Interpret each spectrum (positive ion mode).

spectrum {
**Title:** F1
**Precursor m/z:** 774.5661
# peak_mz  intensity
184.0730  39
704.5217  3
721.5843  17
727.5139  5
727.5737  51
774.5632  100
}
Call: Tentative composition C42H81NO9P+. Eluted at 5.6 min.

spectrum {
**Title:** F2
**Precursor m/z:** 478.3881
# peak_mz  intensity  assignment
88.1132  100  C5H14N+
149.0221  27  C8H5O3+
165.0902  5  C10H13O2+
289.1811  8
307.1935  9
349.3465  4  C24H45O+ (C5H7NO3 lost)
366.3736  27  C24H48NO+ (C5H4O3 lost)
366.3918  5
413.2659  91
429.3751  20
447.3485  46  C28H47O4+ (CH5N lost)
447.3832  5
478.3898  37  precursor
}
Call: Tentative composition C29H52NO4+. This scan alone may not settle the call. Eluted at 5.5 min.

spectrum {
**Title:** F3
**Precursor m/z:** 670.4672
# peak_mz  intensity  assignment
119.0856  39  C9H11+
429.3710  7  C29H49O2+
447.3477  5  C28H47O4+
492.4040  7  C30H54NO4+ (C10H10O3 lost)
492.4420  6  C31H58NO3+ (C9H6O4 lost)
653.4407  100  C40H61O7+ (NH3 lost)
670.4692  44  precursor
}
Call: Likely formula C40H60O7 ([M+NH4]+, ion C40H64NO7+). Eluted at 5.5 min.
Chance of each structure for C40H60O7 [M+NH4]+: CCCCCCCCCCCCCCCCCC(=O)OCC(O)C1OC(c2ccc(C)cc2)OC2COC(c3ccc(C)cc3)OC21: 0.30 | CCCCCCCCCCCCCCCCCC(=O)OCC(O)C1OC(c2ccc(C)c(C)c2)OC2COC(c3ccccc3)OC21 (in silico): 0.03 | CCCCCCCCCCCCCCCC(=O)OCC(O)C1OC(c2ccc(CC)cc2)OC2COC(c3ccc(CC)cc3)OC21 (in silico): 0.03 | not listed: 0.64

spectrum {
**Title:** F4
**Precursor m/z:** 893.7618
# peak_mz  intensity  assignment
413.2652  100  C26H37O4+
429.3723  87  C29H49O2+
469.3308  9  C30H45O4+
469.3653  13  C31H49O3+
614.5300  5
615.5237  6
616.5309  14
754.5382  10
798.5633  22
859.5762  11
859.6414  40
876.5656  4
893.7544  9  precursor
}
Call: Tentative composition C58H101O6+. Eluted at 5.6 min.

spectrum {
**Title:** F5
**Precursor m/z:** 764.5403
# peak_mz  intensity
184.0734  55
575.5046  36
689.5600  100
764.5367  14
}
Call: Tentative composition C40H79NO10P+. This scan alone may not settle the call. Eluted at 5.5 min.

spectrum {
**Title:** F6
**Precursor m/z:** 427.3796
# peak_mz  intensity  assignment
315.2534  12  C18H35O4+ (C8H16 lost)
400.2393  5
400.3565  100
427.3737  12  precursor
}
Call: The ion is C26H51O4+. Class: Fatty Acyls. This scan alone may not settle the call. Eluted at 5.6 min.
Chance of each structure for C26H50O4 [M+H]+: Dioctyl sebacate, CCCCCCCCOC(=O)CCCCCCCCC(=O)OCCCCCCCC: 0.29 | bis (2ethylhexyl) sebacate, CCCCC(CC)COC(=O)CCCCCCCCC(=O)OCC(CC)CCCC: 0.08 | not listed: 0.63

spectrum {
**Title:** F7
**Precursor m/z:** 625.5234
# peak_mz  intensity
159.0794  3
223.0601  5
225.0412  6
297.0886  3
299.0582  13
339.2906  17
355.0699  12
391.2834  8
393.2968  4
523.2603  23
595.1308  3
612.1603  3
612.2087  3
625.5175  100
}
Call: Reads as siloxane background ion. Eluted at 5.4 min.

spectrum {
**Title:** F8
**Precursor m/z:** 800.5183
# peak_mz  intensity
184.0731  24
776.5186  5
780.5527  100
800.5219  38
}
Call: Tentative composition C44H76NNaO8P+. This ion alone may not settle the call. Much of the strong signal is not assigned to this ion. Eluted at 5.6 min.

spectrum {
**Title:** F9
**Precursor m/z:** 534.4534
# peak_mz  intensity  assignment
88.0757  16  C4H10NO+
88.1123  70  C5H14N+
400.3568  100  C27H46NO+ (C6H14O3 lost)
400.4201  13
433.3426  7
505.4022  62
505.4444  54
534.4559  52  precursor
}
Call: Tentative composition C33H60NO4+. This scan alone may not settle the call. Eluted at 5.6 min.

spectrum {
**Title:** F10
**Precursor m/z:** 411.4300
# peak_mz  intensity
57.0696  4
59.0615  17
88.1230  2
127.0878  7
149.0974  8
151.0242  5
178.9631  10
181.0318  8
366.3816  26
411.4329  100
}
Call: Small ions: 59.0615 C2H7N2+, 57.0696 C4H9+. No confident formula. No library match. Eluted at 5.5 min.

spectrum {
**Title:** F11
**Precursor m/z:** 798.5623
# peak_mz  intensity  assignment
184.0724  32  C5H15NO4P+
391.2834  9  C24H39O4+
754.5378  100  C42H77NO8P+ (C2H4O lost)
798.5637  73  precursor
}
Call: Tentatively the lipid PC 36:4;O (C44H80NO9P, [M+H]+). Eluted at 5.5 min.

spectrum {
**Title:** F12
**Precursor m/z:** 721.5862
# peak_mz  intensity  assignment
184.0731  56  C5H15NO4P+
613.5208  3
616.1789  5
704.5242  31
721.5843  100  precursor
}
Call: Tentative composition C39H82N2O7P+. Eluted at 5.6 min.

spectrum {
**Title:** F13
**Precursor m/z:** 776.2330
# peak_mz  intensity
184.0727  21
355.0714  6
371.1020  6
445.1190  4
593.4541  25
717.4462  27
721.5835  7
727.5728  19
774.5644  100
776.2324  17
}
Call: Reads as siloxane background ion. This scan alone may not settle the call. Eluted at 5.6 min.

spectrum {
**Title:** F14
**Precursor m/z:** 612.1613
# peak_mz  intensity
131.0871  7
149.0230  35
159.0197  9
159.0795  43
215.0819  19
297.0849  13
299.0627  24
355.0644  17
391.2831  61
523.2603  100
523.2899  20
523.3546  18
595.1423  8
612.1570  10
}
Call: Reads as siloxane background ion. This scan alone may not settle the call. Eluted at 5.3 min.

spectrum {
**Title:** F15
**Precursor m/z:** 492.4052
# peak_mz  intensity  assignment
85.1010  6  C6H13+
102.1281  35  C6H16N+
149.0231  12  C8H5O3+
165.0914  15  C10H13O2+
289.1780  15
293.2259  8
363.1735  14
366.3732  33  C24H48NO+ (C6H6O3 lost)
413.2692  62
429.3706  100  C29H49O2+ (CH5NO2 lost)
447.3455  69  C28H47O4+ (C2H7N lost)
475.2928  8
478.3914  40  C29H52NO4+ (CH2 lost)
492.4042  63  precursor
}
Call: Tentative composition C30H54NO4+. Eluted at 5.5 min.

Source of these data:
Species: Mus musculus
Preparation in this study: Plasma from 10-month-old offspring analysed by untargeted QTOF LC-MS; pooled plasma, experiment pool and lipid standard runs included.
Time: 10 months
Treatment: maternal Western high-fat diet, no BPA
Material: plasma
Study: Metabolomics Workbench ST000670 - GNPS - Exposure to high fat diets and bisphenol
